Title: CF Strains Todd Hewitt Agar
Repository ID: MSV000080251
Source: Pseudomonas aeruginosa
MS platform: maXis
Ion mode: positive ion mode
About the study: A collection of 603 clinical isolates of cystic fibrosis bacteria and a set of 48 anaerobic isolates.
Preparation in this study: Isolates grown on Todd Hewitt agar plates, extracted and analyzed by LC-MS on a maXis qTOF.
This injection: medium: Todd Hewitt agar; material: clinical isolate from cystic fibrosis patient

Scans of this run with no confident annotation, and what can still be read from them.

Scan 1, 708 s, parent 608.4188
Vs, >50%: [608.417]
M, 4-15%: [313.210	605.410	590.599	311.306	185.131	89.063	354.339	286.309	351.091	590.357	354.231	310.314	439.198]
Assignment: Best ion formula, uncertain: C36H60NNaO3P+. Another ion of the same compound would help confirm this.

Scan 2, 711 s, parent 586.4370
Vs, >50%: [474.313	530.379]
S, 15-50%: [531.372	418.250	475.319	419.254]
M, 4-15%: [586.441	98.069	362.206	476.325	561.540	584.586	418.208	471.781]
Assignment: Best ion formula, uncertain: C36H61NO3P+. A better scan would help confirm this.

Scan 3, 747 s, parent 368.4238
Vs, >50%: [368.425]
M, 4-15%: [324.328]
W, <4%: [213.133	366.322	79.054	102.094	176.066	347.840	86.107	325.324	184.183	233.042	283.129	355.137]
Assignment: Best ion formula, uncertain: C25H54N+. A better scan would help confirm this.

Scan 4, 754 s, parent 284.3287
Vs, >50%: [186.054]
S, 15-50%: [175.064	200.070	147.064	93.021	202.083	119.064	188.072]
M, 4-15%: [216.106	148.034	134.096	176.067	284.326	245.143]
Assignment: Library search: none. No confident formula.

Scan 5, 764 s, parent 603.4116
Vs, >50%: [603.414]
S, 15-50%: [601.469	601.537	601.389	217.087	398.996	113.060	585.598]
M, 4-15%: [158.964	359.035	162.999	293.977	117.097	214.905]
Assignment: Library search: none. No confident formula. Low-mass fragments fit 113.060 C6H9O2+.

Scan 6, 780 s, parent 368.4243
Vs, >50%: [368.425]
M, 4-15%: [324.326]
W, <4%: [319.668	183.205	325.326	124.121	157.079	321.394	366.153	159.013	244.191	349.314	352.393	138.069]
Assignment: Best ion formula, uncertain: C25H54N+. A better scan would help confirm this.

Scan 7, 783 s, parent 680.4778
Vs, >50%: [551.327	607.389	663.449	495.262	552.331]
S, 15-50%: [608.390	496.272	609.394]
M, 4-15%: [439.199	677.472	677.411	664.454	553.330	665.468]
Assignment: Likely Tris(2,4-di-tert-butylphenyl)phosphate, CC(C)(C)c1ccc(OP(=O)(Oc2ccc(C(C)(C)C)cc2C(C)(C)C)Oc2ccc(C(C)(C)C)cc2C(C)(C)C)c(C(C)(C)C)c1 or a close isomer (C42H63O4P, [M+NH4]+). Confidence 0.71.
Peak formulas, by exact mass: 663.449 = C42H64O4P+ (loss of NH3); 607.389 = C38H56O4P+ (loss of C4H11N); 551.327 = C34H48O4P+ (loss of C8H19N); 495.262 = C30H40O4P+ (loss of C12H27N); 439.199 = C26H32O4P+
Structure candidates for C42H63O4P [M+NH4]+, most likely first: 0.41 Tris(2,4-di-tert-butylphenyl)phosphate, CC(C)(C)c1ccc(OP(=O)(Oc2ccc(C(C)(C)C)cc2C(C)(C)C)Oc2ccc(C(C)(C)C)cc2C(C)(C)C)c(C(C)(C)C)c1; 0.59 something else

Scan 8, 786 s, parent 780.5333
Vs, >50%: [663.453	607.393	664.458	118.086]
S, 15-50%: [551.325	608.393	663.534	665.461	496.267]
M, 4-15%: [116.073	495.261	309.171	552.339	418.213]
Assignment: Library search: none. No confident formula. Low-mass fragments fit 118.086 C5H12NO2+.

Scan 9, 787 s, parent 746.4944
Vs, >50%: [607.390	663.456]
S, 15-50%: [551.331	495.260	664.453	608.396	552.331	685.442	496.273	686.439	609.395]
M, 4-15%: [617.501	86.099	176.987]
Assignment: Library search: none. No confident formula.

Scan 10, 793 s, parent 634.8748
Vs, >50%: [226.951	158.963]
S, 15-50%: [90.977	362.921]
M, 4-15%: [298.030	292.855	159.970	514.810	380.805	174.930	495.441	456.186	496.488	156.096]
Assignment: Likely inorganic or metal-containing ion. A better scan would help confirm this. Confidence 0.78.

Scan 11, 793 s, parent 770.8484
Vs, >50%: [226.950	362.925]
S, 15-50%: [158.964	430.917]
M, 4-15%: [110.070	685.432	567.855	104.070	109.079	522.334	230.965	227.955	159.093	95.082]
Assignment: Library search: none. No confident formula. Low-mass fragments fit 104.070 C4H10NO2+.

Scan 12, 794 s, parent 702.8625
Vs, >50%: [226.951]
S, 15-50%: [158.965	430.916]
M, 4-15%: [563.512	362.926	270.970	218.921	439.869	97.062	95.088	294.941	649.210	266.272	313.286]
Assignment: Reads as salt cluster ion (C7H14O21P2Na9+). A better scan would help confirm this. Confidence 0.76.

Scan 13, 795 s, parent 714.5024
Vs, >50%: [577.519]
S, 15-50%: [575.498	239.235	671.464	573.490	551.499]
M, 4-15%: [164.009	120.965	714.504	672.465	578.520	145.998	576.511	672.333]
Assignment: Likely formula C37H74NO8P ([M+Na]+, ion C37H74NNaO8P+). A better scan would help confirm this. Confidence 0.72.
Peak formulas, by exact mass: 714.504 = C37H74NNaO8P+ (precursor); 671.464 = C35H69NaO8P+ (loss of C2H5N); 576.511 = C33H71NO4P+ (loss of C4H3NaO4); 575.498 = C35H68NaO4+ (loss of C2H6NO4P); 239.235 = C16H31O+; 145.998 = C2H6NNaO3P+

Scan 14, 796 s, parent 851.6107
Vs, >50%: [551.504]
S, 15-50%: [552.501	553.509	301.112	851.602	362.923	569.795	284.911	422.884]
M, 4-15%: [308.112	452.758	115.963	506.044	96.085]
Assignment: Best ion formula, uncertain: C44H88N2O11P+.

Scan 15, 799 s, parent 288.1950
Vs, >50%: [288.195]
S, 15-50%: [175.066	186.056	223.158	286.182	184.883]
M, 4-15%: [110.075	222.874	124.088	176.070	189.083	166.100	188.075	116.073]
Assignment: Best ion formula, uncertain: C18H26NO2+.
